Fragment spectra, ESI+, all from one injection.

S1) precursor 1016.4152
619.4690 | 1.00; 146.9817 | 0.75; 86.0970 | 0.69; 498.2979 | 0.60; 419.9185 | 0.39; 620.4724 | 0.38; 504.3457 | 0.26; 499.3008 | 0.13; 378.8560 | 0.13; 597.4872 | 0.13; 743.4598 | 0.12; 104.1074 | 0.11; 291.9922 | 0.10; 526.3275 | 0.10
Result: Small ions: 104.1074 C5H14NO+, 86.0970 C5H12N+. Formula: undetermined. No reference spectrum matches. Retention 3589 s.

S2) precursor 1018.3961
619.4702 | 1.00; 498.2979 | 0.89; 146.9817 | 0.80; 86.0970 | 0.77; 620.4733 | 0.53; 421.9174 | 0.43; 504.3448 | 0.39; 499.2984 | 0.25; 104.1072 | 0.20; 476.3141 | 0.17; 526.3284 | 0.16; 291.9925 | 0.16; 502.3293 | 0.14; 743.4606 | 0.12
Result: Small ions: 104.1072 C5H14NO+, 86.0970 C5H12N+. Often a marker: 104.1072 (choline); isomers are possible. Formula: undetermined. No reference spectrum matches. Retention 3595 s.

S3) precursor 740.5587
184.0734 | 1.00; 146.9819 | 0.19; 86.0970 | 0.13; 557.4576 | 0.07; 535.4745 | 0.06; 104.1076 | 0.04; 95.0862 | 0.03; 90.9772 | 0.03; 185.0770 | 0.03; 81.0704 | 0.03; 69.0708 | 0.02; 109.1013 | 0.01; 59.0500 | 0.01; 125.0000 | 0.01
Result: Likely the lipid PC O-34:4 (C42H78NO7P, [M+H]+). Confidence 0.85. Retention 3605 s.
Peak formulas, by exact mass: 86.0970 = C5H12N+; 104.1076 = C5H14NO+; 184.0734 = C5H15NO4P+; 535.4745 = C34H63O4+; 557.4576 = C36H61O4+

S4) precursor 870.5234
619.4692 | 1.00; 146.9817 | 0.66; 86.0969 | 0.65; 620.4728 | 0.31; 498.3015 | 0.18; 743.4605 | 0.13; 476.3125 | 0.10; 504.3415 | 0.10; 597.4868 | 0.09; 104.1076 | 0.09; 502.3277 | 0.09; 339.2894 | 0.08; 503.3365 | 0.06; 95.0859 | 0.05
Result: Small ions: 104.1076 C5H14NO+, 86.0969 C5H12N+. Formula: undetermined. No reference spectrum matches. Retention 3606 s.

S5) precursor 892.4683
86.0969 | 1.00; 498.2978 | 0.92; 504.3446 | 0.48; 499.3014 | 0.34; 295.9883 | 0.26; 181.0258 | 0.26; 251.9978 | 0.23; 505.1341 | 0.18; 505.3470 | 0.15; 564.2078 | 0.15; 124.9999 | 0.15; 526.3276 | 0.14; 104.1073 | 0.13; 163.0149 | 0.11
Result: Small ions: 104.1073 C5H14NO+, 86.0969 C5H12N+. Formula: undetermined. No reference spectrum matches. Retention 3608 s.

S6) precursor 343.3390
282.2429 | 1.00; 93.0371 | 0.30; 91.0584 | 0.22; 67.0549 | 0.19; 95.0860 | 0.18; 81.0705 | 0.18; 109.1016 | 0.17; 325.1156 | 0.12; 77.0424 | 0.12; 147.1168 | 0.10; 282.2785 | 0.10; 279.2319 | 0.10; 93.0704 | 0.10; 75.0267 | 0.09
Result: Small ions: 109.1016 C8H13+, 95.0860 C7H11+, 93.0704 C7H9+, 81.0705 C6H9+, 67.0549 C5H7+. Formula: undetermined. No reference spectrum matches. Retention 3614 s.

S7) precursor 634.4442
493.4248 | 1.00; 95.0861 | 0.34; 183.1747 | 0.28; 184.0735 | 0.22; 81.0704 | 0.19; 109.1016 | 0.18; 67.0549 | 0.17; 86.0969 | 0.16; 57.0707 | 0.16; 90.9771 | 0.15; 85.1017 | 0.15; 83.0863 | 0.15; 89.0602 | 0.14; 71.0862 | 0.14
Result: Ion formula C33H65NO8P+; adduct and structure open. Confidence 1.00. Retention 3626 s.
Peak formulas, by exact mass: 57.0707 = C4H9+; 67.0549 = C5H7+; 71.0862 = C5H11+; 81.0704 = C6H9+; 83.0863 = C6H11+; 85.1017 = C6H13+; 86.0969 = C5H12N+; 95.0861 = C7H11+; 109.1016 = C8H13+; 183.1747 = C12H23O+; 184.0735 = C5H15NO4P+

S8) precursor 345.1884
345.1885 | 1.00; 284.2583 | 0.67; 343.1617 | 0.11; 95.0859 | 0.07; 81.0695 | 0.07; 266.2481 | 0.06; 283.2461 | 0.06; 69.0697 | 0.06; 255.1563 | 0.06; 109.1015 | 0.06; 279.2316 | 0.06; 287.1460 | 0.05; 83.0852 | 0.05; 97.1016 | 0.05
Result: Small ions: 109.1015 C8H13+, 97.1016 C7H13+, 95.0859 C7H11+, 69.0697 C5H9+. Formula: undetermined. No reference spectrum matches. Retention 3630 s.

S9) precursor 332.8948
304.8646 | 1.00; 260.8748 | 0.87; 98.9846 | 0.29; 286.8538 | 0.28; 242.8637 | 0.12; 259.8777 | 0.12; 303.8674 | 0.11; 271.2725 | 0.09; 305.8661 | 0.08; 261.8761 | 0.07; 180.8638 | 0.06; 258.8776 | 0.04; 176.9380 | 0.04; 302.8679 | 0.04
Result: Reads as inorganic or metal-containing ion. Confidence 0.80. Retention 3632 s.

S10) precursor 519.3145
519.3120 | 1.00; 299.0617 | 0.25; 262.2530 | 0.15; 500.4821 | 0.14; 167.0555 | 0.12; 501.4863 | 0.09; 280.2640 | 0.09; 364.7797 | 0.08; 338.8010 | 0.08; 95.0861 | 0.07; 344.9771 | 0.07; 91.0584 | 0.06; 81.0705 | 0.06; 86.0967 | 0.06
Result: Reads as siloxane background ion. This scan alone may not settle the call. Confidence 0.93. Retention 3644 s.

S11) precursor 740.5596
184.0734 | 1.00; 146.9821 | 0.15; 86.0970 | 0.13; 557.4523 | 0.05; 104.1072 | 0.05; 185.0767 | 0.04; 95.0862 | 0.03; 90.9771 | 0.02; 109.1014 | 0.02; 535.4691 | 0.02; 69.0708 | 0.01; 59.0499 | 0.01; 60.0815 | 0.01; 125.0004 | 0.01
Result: Likely the lipid PC O-34:4 (C42H78NO7P, [M+H]+). Confidence 0.86. Retention 3653 s.
Peak formulas, by exact mass: 86.0970 = C5H12N+; 104.1072 = C5H14NO+; 184.0734 = C5H15NO4P+

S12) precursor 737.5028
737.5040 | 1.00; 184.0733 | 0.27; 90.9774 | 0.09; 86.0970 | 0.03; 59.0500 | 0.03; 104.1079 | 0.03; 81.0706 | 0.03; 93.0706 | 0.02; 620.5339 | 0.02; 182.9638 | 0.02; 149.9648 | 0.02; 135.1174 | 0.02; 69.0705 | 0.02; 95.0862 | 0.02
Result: Small ions: 135.1174 C10H15+, 104.1079 C5H14NO+, 95.0862 C7H11+, 93.0706 C7H9+, 86.0970 C5H12N+, 81.0706 C6H9+, 69.0705 C5H9+. Formula: undetermined. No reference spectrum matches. Retention 3671 s.

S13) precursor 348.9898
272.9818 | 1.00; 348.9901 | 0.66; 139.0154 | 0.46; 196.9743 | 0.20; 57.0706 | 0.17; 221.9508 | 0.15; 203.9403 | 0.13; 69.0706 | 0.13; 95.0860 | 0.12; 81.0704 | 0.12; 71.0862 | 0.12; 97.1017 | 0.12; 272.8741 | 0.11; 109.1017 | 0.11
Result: Ion formula C9H18Cl3NaO4P+; adduct and structure open. Retention 3699 s.

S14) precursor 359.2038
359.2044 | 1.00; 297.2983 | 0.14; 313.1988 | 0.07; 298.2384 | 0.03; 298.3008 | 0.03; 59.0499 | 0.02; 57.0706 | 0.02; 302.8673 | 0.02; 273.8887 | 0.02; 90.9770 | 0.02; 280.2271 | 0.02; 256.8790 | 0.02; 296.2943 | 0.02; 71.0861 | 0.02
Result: Neutral losses: CH2O2 to 313.1988. Small ions: 71.0861 C5H11+, 59.0499 C3H7O+, 57.0706 C4H9+. Formula: undetermined. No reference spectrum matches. Retention 3713 s.

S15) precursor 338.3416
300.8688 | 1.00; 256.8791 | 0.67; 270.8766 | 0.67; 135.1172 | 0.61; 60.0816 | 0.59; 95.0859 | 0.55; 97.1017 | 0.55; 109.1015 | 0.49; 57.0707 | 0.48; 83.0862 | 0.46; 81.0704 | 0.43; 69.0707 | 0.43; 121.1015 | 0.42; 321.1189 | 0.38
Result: Ion formula C22H44NO+; adduct and structure open. Confidence 0.99. Retention 3723 s.
Peak formulas, by exact mass: 57.0707 = C4H9+; 60.0816 = C3H10N+; 69.0707 = C5H9+; 81.0704 = C6H9+; 83.0862 = C6H11+; 95.0859 = C7H11+; 97.1017 = C7H13+; 109.1015 = C8H13+; 121.1015 = C9H13+; 135.1172 = C10H15+

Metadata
Organism or sample type: Vulcanidas insolatus
Instrument: Q Exactive
Preparation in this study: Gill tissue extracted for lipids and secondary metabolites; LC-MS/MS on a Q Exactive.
Material: gill tissue
Dataset: Bathymodiolus comp
